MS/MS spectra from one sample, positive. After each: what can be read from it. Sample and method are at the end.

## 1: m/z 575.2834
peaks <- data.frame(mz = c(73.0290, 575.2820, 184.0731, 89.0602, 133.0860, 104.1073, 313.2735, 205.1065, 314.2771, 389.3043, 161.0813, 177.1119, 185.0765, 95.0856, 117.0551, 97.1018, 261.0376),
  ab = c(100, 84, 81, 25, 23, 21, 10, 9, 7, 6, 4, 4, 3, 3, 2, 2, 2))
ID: Low-mass fragments fit 104.1073 C5H14NO+, 89.0602 C4H9O2+, 73.0290 C3H5O2+. Commonly read as 104.1073 (choline), 89.0602 (polyethylene glycol unit), though other structures fit. Elutes at 24.0 min.

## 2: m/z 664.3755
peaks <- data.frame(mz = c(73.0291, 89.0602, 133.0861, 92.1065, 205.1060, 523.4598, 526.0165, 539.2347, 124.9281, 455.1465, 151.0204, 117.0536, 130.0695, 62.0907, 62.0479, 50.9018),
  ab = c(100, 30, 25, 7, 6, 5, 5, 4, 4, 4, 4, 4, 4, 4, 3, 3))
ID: Low-mass fragments fit 133.0861 C6H13O3+, 89.0602 C4H9O2+, 73.0291 C3H5O2+. Commonly read as 133.0861 (polyethylene glycol unit), 89.0602 (polyethylene glycol unit), though other structures fit. Elutes at 23.7 min.

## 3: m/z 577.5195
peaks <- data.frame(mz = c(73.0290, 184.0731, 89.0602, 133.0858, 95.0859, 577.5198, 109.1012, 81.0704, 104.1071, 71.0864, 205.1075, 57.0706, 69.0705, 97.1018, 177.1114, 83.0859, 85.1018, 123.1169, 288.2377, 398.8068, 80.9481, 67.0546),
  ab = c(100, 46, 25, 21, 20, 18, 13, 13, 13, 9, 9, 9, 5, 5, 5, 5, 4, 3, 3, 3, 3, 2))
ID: Low-mass fragments fit 109.1012 C8H13+, 104.1071 C5H14NO+, 95.0859 C7H11+, 89.0602 C4H9O2+, 81.0704 C6H9+, 73.0290 C3H5O2+, 71.0864 C5H11+, 69.0705 C5H9+, 57.0706 C4H9+. Commonly read as 89.0602 (polyethylene glycol unit), though other structures fit. Elutes at 24.0 min.

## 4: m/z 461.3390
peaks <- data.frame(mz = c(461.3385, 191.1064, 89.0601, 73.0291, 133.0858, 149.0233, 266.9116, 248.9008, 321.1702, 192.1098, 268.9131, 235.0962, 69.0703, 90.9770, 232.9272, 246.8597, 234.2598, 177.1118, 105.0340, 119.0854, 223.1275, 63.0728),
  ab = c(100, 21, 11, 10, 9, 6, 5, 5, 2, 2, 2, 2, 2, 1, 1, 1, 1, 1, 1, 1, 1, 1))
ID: Low-mass fragments fit 89.0601 C4H9O2+, 73.0291 C3H5O2+, 69.0703 C5H9+. Commonly read as 89.0601 (polyethylene glycol unit), though other structures fit. Elutes at 24.0 min.

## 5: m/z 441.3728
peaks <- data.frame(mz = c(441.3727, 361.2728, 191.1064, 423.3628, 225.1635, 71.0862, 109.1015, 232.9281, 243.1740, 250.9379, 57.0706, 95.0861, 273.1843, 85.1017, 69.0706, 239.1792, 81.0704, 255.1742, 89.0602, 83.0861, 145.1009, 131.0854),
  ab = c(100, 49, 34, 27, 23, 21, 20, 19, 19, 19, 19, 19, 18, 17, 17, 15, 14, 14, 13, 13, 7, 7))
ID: Low-mass fragments fit 131.0854 C10H11+, 109.1015 C8H13+, 95.0861 C7H11+, 89.0602 C4H9O2+, 85.1017 C6H13+, 83.0861 C6H11+, 81.0704 C6H9+, 71.0862 C5H11+, 69.0706 C5H9+, 57.0706 C4H9+. Commonly read as 89.0602 (polyethylene glycol unit), though other structures fit. Elutes at 24.0 min.

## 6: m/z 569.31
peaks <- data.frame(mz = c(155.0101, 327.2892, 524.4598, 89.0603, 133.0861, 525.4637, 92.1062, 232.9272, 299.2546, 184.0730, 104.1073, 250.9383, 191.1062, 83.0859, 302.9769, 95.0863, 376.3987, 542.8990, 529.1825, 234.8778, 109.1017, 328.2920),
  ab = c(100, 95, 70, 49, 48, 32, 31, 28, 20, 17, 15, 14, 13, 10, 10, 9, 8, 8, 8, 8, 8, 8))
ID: Low-mass fragments fit 133.0861 C6H13O3+, 109.1017 C8H13+, 104.1073 C5H14NO+, 95.0863 C7H11+, 89.0603 C4H9O2+, 83.0859 C6H11+. Commonly read as 133.0861 (polyethylene glycol unit), 89.0603 (polyethylene glycol unit), though other structures fit. Elutes at 23.7 min.

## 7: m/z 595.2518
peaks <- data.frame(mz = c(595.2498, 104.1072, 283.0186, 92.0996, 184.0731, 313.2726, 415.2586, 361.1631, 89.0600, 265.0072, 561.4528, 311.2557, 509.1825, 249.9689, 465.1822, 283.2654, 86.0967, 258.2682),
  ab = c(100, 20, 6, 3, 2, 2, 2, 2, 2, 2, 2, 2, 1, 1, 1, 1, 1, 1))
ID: Low-mass fragments fit 104.1072 C5H14NO+, 89.0600 C4H9O2+, 86.0967 C5H12N+. Commonly read as 104.1072 (choline), though other structures fit. Elutes at 24.0 min.

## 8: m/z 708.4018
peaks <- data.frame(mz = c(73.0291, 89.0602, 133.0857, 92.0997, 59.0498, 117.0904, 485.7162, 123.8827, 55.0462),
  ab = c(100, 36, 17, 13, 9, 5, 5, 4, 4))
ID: Low-mass fragments fit 89.0602 C4H9O2+, 73.0291 C3H5O2+, 59.0498 C3H7O+. Commonly read as 89.0602 (polyethylene glycol unit), though other structures fit. Elutes at 23.7 min.

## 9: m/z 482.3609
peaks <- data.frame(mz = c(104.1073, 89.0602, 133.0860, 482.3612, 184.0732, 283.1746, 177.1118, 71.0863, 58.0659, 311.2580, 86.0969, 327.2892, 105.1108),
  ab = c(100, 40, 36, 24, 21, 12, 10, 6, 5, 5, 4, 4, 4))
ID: Low-mass fragments fit 104.1073 C5H14NO+, 89.0602 C4H9O2+, 71.0863 C5H11+. Commonly read as 104.1073 (choline), 89.0602 (polyethylene glycol unit), though other structures fit. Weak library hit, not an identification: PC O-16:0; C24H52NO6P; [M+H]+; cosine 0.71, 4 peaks. Elutes at 23.7 min.

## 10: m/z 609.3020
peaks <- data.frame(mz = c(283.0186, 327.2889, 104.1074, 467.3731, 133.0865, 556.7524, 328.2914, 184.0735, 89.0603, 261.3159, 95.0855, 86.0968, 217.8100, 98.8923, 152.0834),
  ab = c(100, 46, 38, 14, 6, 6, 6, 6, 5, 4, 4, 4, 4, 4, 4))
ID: Low-mass fragments fit 133.0865 C6H13O3+, 104.1074 C5H14NO+. Commonly read as 104.1074 (choline), though other structures fit. Elutes at 23.8 min.

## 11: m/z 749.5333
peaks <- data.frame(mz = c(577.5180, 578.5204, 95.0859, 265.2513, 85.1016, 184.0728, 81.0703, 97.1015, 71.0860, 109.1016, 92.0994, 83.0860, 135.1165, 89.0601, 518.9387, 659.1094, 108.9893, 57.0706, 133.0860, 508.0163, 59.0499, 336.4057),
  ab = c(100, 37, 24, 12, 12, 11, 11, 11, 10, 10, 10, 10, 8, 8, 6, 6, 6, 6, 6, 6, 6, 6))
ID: Low-mass fragments fit 109.1016 C8H13+, 97.1015 C7H13+, 95.0859 C7H11+, 89.0601 C4H9O2+, 85.1016 C6H13+, 83.0860 C6H11+, 81.0703 C6H9+, 71.0860 C5H11+, 59.0499 C3H7O+, 57.0706 C4H9+. Elutes at 23.7 min.

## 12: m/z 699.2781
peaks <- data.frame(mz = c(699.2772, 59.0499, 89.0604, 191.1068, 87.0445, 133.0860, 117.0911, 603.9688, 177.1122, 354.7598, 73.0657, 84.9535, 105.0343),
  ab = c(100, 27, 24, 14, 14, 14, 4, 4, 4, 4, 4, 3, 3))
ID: Low-mass fragments fit 117.0911 C6H13O2+, 89.0604 C4H9O2+, 87.0445 C4H7O2+, 59.0499 C3H7O+. Commonly read as 89.0604 (polyethylene glycol unit), though other structures fit. Elutes at 23.9 min.

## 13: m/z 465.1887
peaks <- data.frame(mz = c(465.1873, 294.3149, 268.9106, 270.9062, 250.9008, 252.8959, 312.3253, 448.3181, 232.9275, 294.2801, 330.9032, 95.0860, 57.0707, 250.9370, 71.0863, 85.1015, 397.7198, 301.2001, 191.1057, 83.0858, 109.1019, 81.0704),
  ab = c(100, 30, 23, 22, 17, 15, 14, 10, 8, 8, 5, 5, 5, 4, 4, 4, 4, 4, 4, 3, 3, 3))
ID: Low-mass fragments fit 109.1019 C8H13+, 95.0860 C7H11+, 85.1015 C6H13+, 83.0858 C6H11+, 81.0704 C6H9+, 71.0863 C5H11+, 57.0707 C4H9+. Elutes at 23.7 min.

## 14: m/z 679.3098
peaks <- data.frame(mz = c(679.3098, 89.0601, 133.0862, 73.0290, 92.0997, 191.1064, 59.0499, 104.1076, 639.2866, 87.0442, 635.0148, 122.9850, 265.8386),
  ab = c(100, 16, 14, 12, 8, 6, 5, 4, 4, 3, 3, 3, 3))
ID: Low-mass fragments fit 133.0862 C6H13O3+, 104.1076 C5H14NO+, 89.0601 C4H9O2+, 87.0442 C4H7O2+, 73.0290 C3H5O2+, 59.0499 C3H7O+. Commonly read as 133.0862 (polyethylene glycol unit), 104.1076 (choline), 89.0601 (polyethylene glycol unit), though other structures fit. Elutes at 24.0 min.

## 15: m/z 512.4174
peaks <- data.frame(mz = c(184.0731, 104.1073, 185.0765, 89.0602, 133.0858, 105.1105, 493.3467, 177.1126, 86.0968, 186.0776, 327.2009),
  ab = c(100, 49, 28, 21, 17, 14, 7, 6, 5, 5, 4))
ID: Low-mass fragments fit 104.1073 C5H14NO+, 89.0602 C4H9O2+. Commonly read as 104.1073 (choline), 89.0602 (polyethylene glycol unit), though other structures fit. Elutes at 24.0 min.

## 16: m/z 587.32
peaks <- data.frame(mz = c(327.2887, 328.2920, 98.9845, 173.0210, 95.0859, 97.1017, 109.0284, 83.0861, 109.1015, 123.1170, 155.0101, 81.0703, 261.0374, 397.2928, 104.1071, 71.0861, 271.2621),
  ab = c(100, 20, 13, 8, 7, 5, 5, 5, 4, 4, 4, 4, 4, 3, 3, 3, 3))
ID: Low-mass fragments fit 97.1017 C7H13+, 95.0859 C7H11+, 83.0861 C6H11+. Elutes at 24.0 min.

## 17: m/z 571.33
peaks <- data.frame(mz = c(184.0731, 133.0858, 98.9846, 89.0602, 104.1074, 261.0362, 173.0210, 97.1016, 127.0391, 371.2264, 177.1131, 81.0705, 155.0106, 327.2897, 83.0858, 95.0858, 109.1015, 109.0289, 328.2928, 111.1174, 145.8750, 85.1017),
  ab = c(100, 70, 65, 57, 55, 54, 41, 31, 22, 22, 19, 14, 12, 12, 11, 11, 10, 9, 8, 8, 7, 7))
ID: Low-mass fragments fit 127.0391 C6H7O3+, 111.1174 C8H15+, 109.1015 C8H13+, 109.0289 C6H5O2+, 104.1074 C5H14NO+, 97.1016 C7H13+, 95.0858 C7H11+, 89.0602 C4H9O2+, 85.1017 C6H13+, 83.0858 C6H11+, 81.0705 C6H9+. Commonly read as 104.1074 (choline), 89.0602 (polyethylene glycol unit), though other structures fit. Elutes at 23.8 min.

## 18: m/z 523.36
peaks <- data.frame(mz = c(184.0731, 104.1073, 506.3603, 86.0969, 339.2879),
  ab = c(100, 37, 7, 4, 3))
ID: Ion formula probably C26H53NO7P+. The selected precursor is its M+1 isotope peak. (p = 0.75). Elutes at 23.8 min.

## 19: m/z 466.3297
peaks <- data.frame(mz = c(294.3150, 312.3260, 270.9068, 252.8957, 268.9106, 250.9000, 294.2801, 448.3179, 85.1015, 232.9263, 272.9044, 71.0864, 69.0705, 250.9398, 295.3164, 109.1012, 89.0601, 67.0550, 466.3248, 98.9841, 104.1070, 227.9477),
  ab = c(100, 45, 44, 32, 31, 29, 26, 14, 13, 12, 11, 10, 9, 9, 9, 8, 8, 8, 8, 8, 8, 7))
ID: Low-mass fragments fit 109.1012 C8H13+, 104.1070 C5H14NO+, 89.0601 C4H9O2+, 85.1015 C6H13+, 71.0864 C5H11+, 69.0705 C5H9+, 67.0550 C5H7+. Elutes at 23.7 min.

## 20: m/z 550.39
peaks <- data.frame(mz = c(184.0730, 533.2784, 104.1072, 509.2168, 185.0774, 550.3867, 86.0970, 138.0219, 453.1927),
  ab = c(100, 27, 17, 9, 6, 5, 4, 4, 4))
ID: Low-mass fragments fit 104.1072 C5H14NO+. Commonly read as 104.1072 (choline), though other structures fit. Elutes at 23.9 min.

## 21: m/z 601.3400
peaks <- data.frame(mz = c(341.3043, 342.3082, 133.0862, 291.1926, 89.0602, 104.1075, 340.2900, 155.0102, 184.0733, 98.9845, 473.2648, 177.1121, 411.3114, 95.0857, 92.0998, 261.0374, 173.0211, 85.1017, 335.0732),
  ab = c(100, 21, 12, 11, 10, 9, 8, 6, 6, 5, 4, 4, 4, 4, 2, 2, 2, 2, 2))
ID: Low-mass fragments fit 133.0862 C6H13O3+, 104.1075 C5H14NO+, 89.0602 C4H9O2+. Elutes at 24.0 min.

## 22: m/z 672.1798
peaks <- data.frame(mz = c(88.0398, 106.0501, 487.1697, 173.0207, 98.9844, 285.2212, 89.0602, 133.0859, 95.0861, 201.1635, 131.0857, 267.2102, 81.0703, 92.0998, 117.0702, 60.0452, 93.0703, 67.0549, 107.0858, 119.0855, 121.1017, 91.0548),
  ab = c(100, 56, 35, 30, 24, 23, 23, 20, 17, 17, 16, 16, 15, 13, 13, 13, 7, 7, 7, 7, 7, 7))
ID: Low-mass fragments fit 131.0857 C10H11+, 121.1017 C9H13+, 119.0855 C9H11+, 117.0702 C9H9+, 107.0858 C8H11+, 106.0501 C3H8NO3+, 95.0861 C7H11+, 93.0703 C7H9+, 91.0548 C7H7+, 89.0602 C4H9O2+, 88.0398 C3H6NO2+, 81.0703 C6H9+, 67.0549 C5H7+, 60.0452 C2H6NO+. Commonly read as 89.0602 (polyethylene glycol unit), though other structures fit. Elutes at 23.8 min.

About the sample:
Source: Theonella swinhoei
Acquired on: Q Exactive
Preparation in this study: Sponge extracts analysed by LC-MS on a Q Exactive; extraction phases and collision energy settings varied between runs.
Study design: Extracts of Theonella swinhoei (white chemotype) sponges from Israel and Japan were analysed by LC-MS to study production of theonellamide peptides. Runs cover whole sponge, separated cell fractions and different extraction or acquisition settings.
Dataset: Theonella swinhoei (white chemotype)
